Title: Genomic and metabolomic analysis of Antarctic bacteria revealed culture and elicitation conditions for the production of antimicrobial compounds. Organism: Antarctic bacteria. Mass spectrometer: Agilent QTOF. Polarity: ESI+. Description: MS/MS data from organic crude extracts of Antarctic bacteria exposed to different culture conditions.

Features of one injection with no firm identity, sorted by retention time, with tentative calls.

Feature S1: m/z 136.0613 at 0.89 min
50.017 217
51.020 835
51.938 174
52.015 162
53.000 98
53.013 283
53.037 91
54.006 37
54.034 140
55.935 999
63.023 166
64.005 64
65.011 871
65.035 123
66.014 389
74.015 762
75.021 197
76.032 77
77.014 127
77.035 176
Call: Best ion formula, uncertain: C5H6N5+. Some main peaks are unassigned, so the spectrum may be mixed.

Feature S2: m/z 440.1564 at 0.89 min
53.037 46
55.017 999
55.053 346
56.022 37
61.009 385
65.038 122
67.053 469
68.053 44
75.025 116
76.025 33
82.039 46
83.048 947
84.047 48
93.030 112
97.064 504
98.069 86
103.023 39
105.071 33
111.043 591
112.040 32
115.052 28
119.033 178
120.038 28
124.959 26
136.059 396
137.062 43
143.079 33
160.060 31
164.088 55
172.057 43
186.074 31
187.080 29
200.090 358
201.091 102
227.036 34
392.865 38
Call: Low-mass fragments fit 55.053 C4H7+, 55.017 C3H3O+.

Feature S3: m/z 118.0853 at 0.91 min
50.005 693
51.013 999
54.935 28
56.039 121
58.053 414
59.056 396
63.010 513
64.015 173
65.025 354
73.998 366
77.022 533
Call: Best ion formula, uncertain: C5H12NO2+. Some main peaks are unassigned, so the spectrum may be mixed.

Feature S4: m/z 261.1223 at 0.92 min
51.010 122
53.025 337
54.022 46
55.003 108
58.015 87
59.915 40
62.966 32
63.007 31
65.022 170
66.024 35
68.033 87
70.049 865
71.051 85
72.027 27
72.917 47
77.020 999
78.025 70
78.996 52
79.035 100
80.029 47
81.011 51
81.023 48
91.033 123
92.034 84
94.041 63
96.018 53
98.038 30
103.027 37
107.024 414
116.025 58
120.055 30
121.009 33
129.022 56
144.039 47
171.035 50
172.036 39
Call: The ion is C14H17N2O3+. This scan alone may not settle the call.

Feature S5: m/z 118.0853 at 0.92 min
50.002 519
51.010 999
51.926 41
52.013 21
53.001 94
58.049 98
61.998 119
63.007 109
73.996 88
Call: Best ion formula, uncertain: C5H12NO2+.

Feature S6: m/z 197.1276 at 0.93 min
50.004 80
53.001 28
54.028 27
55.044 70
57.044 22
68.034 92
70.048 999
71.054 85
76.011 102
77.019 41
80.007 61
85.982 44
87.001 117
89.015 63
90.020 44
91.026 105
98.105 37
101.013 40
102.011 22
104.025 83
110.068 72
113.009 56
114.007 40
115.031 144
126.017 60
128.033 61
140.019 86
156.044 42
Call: Best ion formula, uncertain: C10H17N2O2+. This scan alone may not settle the call. Some main peaks are unassigned, so the spectrum may be mixed.

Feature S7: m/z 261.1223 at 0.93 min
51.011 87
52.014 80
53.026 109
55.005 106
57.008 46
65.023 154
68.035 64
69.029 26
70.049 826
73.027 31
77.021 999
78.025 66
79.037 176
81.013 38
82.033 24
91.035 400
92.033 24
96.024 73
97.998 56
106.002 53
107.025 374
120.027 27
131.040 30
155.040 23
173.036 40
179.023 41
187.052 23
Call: The ion is C14H17N2O3+. This scan alone may not settle the call. Some main peaks are unassigned, so the spectrum may be mixed.

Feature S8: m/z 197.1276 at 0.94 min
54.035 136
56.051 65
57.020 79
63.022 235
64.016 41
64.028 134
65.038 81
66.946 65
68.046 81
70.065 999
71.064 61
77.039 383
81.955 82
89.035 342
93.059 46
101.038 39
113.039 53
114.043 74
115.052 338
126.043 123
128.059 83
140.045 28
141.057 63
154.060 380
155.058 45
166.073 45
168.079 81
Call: Best ion formula, uncertain: C10H17N2O2+.
Peaks:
  54.035 = C3H4N+ loss of C7H13NO2
  63.022 = C5H3+ loss of C5H14N2O2
  65.038 = C5H5+ loss of C5H12N2O2
  70.065 = C4H8N+ loss of C6H9NO2
  77.039 = C6H5+ loss of C4H12N2O2
  89.035 = C2H5N2O2+ loss of C8H12

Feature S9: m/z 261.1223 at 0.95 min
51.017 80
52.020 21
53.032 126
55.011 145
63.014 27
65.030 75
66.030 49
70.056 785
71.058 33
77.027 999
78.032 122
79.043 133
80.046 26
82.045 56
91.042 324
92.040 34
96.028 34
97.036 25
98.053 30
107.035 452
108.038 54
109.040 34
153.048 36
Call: Best ion formula, uncertain: C14H17N2O3+. This scan alone may not settle the call.

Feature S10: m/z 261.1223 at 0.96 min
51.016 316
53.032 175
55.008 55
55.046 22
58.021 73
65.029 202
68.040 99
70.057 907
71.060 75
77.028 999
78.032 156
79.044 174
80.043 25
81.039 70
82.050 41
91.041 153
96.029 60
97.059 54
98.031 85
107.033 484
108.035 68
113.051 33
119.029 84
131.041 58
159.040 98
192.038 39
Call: The ion is C14H17N2O3+. This scan alone may not settle the call. Some main peaks are unassigned, so the spectrum may be mixed.

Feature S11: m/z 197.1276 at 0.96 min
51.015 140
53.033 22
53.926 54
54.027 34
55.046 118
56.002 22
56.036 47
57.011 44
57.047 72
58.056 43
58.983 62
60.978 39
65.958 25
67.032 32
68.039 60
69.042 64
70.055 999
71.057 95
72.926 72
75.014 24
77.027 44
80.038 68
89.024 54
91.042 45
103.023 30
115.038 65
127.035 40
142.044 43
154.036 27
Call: Best ion formula, uncertain: C10H17N2O2+. This scan alone may not settle the call. Some main peaks are unassigned, so the spectrum may be mixed.

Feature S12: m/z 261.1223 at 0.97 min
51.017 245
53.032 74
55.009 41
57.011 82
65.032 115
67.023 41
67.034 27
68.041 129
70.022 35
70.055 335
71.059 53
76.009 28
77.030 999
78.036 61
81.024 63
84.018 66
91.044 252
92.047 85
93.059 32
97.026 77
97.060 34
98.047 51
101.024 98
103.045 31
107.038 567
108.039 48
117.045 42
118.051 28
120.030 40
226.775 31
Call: Best ion formula, uncertain: C14H17N2O3+. This scan alone may not settle the call. Some main peaks are unassigned, so the spectrum may be mixed.

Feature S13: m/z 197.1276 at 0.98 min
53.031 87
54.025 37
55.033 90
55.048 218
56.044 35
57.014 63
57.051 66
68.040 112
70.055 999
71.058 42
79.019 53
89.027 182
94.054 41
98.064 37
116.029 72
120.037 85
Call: Best ion formula, uncertain: C10H17N2O2+. This scan alone may not settle the call. Some main peaks are unassigned, so the spectrum may be mixed.

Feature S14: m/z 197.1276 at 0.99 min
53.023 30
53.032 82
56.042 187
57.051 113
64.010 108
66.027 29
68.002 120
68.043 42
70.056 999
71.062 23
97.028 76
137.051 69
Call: Best ion formula, uncertain: C10H17N2O2+. This scan alone may not settle the call. Some main peaks are unassigned, so the spectrum may be mixed.

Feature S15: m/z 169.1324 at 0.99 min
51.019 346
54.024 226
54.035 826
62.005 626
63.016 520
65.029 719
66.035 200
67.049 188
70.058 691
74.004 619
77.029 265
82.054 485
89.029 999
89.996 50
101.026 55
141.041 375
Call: Best ion formula, uncertain: C9H17N2O+. This ion alone may not settle the call. Some main peaks are unassigned, so the spectrum may be mixed.
